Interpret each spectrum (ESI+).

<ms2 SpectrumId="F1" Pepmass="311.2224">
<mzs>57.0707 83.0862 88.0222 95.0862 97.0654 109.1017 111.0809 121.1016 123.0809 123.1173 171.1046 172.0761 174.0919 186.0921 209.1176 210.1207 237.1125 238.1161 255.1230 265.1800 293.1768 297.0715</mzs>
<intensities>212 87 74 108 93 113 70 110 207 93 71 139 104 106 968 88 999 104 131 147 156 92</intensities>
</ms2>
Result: Low-mass fragments fit 123.1173 C9H15+, 123.0809 C8H11O+, 121.1016 C9H13+, 111.0809 C7H11O+, 109.1017 C8H13+, 97.0654 C6H9O+, 95.0862 C7H11+, 83.0862 C6H11+, 57.0707 C4H9+. RT 23.1 min.

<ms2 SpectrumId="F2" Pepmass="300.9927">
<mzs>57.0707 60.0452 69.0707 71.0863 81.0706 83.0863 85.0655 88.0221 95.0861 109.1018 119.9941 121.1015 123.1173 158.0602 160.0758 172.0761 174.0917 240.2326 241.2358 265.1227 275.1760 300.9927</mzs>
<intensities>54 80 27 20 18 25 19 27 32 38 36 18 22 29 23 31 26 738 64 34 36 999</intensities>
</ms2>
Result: Low-mass fragments fit 60.0452 C2H6NO+, 57.0707 C4H9+. RT 23.1 min.

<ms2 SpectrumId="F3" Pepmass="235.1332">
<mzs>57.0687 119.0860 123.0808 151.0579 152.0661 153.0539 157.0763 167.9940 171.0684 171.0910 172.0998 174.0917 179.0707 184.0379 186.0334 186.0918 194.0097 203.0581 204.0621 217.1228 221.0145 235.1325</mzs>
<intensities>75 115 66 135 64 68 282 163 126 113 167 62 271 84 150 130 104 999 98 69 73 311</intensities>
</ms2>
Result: Tentative composition C14H19O3+. Much of the strong signal is not assigned to this ion. RT 23.1 min.

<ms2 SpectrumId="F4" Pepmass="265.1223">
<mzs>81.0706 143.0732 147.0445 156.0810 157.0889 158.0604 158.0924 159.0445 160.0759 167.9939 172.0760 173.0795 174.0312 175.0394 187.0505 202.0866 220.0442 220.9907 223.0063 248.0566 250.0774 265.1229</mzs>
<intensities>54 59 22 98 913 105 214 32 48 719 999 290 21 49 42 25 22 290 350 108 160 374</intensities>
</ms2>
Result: Low-mass fragments fit 156.0810 C11H10N+, 81.0706 C6H9+. RT 23.1 min.

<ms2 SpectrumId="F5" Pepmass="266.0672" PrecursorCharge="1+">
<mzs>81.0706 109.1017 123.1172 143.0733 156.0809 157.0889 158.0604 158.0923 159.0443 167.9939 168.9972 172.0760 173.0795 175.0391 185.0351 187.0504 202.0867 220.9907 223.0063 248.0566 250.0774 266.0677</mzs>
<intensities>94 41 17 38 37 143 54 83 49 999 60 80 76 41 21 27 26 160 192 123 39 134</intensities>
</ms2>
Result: [M+H]+ of C13H15NOS2; a weak lead is 2-(1,3-benzothiazol-2-ylsulfanyl)cyclohexan-1-ol, OC1CCCCC1Sc1nc2ccccc2s1 or something close to it. Class: Benzothiazoles. Confidence 0.51. RT 23.1 min.
Chance of each structure for C13H15NOS2 [M+H]+: 2-(1,3-benzothiazol-2-ylsulfanyl)cyclohexan-1-ol, OC1CCCCC1Sc1nc2ccccc2s1, p=0.42; not listed, p=0.58
Peak formulas, by exact mass: 81.0706 C6H9+; 109.1017 C8H13+; 157.0889 C11H11N+•; 158.0604 C10H8NO+; 167.9939 C7H6NS2+; 172.0760 C11H10NO+; 248.0566 C13H14NS2+; 266.0677 C13H16NOS2+ precursor

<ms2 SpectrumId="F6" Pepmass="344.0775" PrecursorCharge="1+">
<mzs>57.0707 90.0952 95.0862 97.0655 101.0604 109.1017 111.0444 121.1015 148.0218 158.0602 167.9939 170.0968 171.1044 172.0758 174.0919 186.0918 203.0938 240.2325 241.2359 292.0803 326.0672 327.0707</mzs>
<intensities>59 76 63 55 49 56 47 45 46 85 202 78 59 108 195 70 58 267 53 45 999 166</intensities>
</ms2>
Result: Neutral losses: H2O to 326.0672. Formula candidates: C17H14NO7+ 0.78; C18H18NO2S2+ 0.21. Top candidate: [M+H]+ of C17H13NO7. Under C17H14NO7+: peaks explained: 326.0672 C17H12NO6+, 172.0758 C11H10NO+, 158.0602 C10H8NO+, 111.0444 C6H7O2+. RT 23.1 min.

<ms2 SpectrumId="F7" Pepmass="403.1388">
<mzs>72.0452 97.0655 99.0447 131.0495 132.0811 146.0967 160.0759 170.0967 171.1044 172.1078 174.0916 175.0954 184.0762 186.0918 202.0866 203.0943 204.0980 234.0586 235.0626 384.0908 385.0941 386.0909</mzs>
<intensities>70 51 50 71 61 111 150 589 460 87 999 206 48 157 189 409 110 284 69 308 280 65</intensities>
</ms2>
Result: Low-mass fragments fit 146.0967 C10H12N+, 132.0811 C9H10N+, 97.0655 C6H9O+, 72.0452 C3H6NO+. RT 23.1 min.

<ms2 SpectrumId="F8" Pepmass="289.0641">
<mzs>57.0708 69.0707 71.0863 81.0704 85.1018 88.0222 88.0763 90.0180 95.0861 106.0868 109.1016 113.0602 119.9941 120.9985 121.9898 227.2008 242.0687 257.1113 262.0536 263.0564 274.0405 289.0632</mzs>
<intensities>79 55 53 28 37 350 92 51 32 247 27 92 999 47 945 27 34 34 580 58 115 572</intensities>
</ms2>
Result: Neutral losses: HCN to 262.0536. Low-mass fragments fit 106.0868 C4H12NO2+, 88.0763 C4H10NO+, 71.0863 C5H11+, 69.0707 C5H9+, 57.0708 C4H9+. RT 23.1 min.

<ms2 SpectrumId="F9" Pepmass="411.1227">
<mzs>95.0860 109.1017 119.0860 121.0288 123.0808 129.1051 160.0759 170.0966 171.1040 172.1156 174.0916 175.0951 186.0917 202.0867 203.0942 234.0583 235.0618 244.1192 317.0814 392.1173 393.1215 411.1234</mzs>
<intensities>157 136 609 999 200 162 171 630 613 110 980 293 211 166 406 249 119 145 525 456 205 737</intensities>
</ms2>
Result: Low-mass fragments fit 123.0808 C8H11O+, 119.0860 C9H11+, 109.1017 C8H13+, 95.0860 C7H11+. RT 23.1 min.

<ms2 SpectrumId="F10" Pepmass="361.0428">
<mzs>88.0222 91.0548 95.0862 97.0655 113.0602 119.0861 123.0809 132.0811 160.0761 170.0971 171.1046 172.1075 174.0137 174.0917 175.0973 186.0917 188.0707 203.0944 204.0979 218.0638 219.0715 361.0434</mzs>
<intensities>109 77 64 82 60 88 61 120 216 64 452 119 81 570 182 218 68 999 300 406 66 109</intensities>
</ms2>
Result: Formula candidates: C15H13N4O3S2+ 0.51. Top candidate: [M+H]+ of C15H12N4O3S2. Under C15H13N4O3S2+: main product ions: 218.0638 C12H12NOS+, 188.0707 C11H10NO2+, 186.0917 C12H12NO+, 160.0761 C10H10NO+, 132.0811 C9H10N+, 91.0548 C7H7+, 88.0222 C3H6NS+. RT 23.1 min.

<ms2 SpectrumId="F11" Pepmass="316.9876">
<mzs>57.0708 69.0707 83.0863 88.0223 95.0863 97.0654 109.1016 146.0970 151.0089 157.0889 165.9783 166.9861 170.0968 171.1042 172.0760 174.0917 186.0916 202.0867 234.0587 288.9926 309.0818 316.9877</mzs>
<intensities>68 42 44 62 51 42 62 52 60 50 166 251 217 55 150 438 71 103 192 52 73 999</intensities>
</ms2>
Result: Neutral losses: CO to 288.9926. Low-mass fragments fit 109.1016 C8H13+, 97.0654 C6H9O+, 95.0863 C7H11+, 83.0863 C6H11+, 69.0707 C5H9+, 57.0708 C4H9+. RT 23.1 min.

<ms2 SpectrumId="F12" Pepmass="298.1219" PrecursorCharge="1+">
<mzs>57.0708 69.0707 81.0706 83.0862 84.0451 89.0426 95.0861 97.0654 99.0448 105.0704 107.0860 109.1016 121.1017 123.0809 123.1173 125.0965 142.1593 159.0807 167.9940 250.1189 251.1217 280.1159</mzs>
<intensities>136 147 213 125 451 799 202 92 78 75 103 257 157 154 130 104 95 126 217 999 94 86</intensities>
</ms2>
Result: Neutral losses: CH4S to 250.1189. Low-mass fragments fit 125.0965 C8H13O+, 123.1173 C9H15+, 123.0809 C8H11O+, 121.1017 C9H13+, 109.1016 C8H13+, 107.0860 C8H11+, 105.0704 C8H9+, 99.0448 C5H7O2+, 97.0654 C6H9O+, 95.0861 C7H11+, 84.0451 C4H6NO+, 83.0862 C6H11+, 81.0706 C6H9+, 69.0707 C5H9+, 57.0708 C4H9+. Formula candidates: C13H20N3O3S+ 0.31. RT 23.1 min.

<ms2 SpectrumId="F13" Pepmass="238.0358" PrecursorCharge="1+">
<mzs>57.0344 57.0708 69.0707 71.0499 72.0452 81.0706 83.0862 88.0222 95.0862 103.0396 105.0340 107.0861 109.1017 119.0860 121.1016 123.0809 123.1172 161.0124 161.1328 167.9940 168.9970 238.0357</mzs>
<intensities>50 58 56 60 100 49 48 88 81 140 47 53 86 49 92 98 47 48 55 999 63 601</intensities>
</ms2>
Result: Formula candidates: C11H12NOS2+ 0.71. Top candidate: [M+H]+ of C11H11NOS2. Under C11H12NOS2+: fragment formulas: 167.9940 C7H6NS2+, 119.0860 C9H11+, 107.0861 C8H11+, 105.0340 C7H5O+, 88.0222 C3H6NS+, 81.0706 C6H9+, 72.0452 C3H6NO+, 71.0499 C4H7O+, 69.0707 C5H9+, 57.0344 C3H5O+. RT 23.1 min.

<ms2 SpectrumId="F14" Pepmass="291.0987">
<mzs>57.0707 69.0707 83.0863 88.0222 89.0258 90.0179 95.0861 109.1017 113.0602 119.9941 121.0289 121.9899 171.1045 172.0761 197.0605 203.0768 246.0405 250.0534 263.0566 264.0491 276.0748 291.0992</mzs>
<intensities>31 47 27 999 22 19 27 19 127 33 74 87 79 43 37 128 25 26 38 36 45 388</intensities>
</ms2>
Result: Low-mass fragments fit 113.0602 C6H9O2+. Formula candidates: C15H19N2S2+ 0.25. RT 23.1 min.

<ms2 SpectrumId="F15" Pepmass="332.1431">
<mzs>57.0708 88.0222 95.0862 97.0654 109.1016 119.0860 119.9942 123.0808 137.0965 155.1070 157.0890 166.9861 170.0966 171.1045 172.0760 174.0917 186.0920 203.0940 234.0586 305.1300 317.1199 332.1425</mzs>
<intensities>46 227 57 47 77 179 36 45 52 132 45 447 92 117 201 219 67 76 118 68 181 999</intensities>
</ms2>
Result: Likely formula C17H21N3O2S ([M+H]+, ion C17H22N3O2S+). Class: Naphthalenes. A better scan would help confirm this. Confidence 0.90. RT 23.1 min.
Peak formulas, by exact mass: 57.0708 C4H9+; 88.0222 C3H6NS+; 95.0862 C7H11+; 97.0654 C6H9O+; 109.1016 C8H13+; 119.0860 C9H11+; 123.0808 C8H11O+; 137.0965 C9H13O+; 155.1070 C9H15O2+; 157.0890 C11H11N+•; 172.0760 C11H10NO+; 186.0920 C12H12NO+; 234.0586 C12H12NO2S+; 317.1199 C16H19N3O2S+•; 332.1425 C17H22N3O2S+ precursor

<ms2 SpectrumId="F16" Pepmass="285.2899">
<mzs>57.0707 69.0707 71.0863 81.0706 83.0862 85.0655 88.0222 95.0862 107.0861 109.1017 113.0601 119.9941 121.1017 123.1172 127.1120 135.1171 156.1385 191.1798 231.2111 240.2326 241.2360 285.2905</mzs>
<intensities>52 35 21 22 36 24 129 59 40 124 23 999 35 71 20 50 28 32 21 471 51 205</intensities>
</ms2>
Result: Neutral losses: C2H7N to 240.2326. Low-mass fragments fit 57.0707 C4H9+. RT 23.1 min.

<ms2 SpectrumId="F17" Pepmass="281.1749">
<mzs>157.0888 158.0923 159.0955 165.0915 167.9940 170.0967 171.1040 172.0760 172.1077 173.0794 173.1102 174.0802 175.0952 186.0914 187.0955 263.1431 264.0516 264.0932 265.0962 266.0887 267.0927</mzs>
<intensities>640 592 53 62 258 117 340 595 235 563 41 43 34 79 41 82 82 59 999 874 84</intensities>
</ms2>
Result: Ion formula C16H25O4+; adduct and structure open. A better scan would help confirm this. RT 23.1 min.

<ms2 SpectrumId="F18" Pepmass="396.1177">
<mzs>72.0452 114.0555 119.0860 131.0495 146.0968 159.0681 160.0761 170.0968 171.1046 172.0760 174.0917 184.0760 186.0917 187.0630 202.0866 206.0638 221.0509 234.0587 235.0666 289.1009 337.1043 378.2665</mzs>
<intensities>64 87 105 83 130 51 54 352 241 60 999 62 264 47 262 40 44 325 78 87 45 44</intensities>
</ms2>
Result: Low-mass fragments fit 146.0968 C10H12N+, 119.0860 C9H11+, 114.0555 C5H8NO2+, 72.0452 C3H6NO+. RT 23.2 min.

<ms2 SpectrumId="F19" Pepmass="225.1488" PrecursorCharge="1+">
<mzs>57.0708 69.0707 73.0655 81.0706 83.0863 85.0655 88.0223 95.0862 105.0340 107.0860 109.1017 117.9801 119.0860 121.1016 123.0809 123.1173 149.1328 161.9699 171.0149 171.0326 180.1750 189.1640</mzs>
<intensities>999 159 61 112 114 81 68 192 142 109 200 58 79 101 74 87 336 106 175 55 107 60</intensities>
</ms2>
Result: Likely formula C13H20O3 ([M+H]+, ion C13H21O3+). Confidence 0.71. RT 23.2 min.
Peak formulas, by exact mass: 57.0708 C4H9+; 69.0707 C5H9+; 73.0655 C4H9O+; 81.0706 C6H9+; 83.0863 C6H11+; 85.0655 C5H9O+; 95.0862 C7H11+; 105.0340 C7H5O+; 107.0860 C8H11+; 109.1017 C8H13+; 119.0860 C9H11+; 121.1016 C9H13+; 123.0809 C8H11O+; 123.1173 C9H15+; 149.1328 C11H17+

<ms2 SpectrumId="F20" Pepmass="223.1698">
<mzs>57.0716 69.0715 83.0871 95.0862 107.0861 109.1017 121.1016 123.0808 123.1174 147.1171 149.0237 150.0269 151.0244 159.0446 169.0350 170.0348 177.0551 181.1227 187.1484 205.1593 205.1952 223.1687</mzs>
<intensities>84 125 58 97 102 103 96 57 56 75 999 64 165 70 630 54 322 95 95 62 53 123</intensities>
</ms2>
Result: Tentative composition C14H23O2+. Much of the strong signal is not assigned to this ion. RT 23.2 min.

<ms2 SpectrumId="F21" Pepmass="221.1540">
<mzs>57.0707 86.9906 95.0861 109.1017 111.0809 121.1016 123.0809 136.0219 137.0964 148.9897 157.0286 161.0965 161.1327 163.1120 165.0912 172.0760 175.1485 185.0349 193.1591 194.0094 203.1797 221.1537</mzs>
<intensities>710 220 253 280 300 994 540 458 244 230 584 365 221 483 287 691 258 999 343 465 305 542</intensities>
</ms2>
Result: Ion formula C14H21O2+; adduct and structure open. Confidence 1.00. RT 23.2 min.
Peak formulas, by exact mass: 57.0707 C4H9+; 95.0861 C7H11+; 109.1017 C8H13+; 111.0809 C7H11O+; 121.1016 C9H13+; 123.0809 C8H11O+; 137.0964 C9H13O+; 161.0965 C11H13O+; 161.1327 C12H17+; 163.1120 C11H15O+; 165.0912 C10H13O2+; 175.1485 C13H19+; 193.1591 C13H21O+; 221.1537 C14H21O2+ precursor

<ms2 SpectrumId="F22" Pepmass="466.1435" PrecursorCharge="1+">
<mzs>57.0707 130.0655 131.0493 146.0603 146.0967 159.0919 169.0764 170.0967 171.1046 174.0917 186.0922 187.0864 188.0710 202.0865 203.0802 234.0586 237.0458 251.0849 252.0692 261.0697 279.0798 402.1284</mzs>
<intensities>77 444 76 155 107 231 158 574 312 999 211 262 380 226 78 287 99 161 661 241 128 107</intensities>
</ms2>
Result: Neutral losses: CH2O2 + H2O to 402.1284. Low-mass fragments fit 159.0919 C10H11N2+, 146.0967 C10H12N+, 130.0655 C9H8N+, 57.0707 C4H9+. RT 23.2 min.

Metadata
Source given for the study: environmental samples
Method: amino acid targeted analysis
Material: fracking fluid
Data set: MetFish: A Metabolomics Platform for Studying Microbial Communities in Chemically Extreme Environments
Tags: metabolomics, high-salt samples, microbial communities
